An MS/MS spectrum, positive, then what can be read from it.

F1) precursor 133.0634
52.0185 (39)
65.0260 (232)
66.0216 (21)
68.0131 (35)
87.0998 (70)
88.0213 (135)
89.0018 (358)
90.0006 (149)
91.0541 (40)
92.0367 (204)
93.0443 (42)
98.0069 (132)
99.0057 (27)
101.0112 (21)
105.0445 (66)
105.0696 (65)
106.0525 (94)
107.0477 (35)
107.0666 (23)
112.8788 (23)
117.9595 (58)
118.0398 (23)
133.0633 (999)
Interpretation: Mass differences fit HCN to 106.0525. Fragments with one fitting formula: 118.0398 C6H4N3+, 105.0696 C8H9+, 105.0445 C6H5N2+, 93.0443 C5H5N2+, 91.0541 C7H7+. Formula: undetermined. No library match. Observed at 534 s.

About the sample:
Species: Mus musculus
Instrument: Q Exactive
Study: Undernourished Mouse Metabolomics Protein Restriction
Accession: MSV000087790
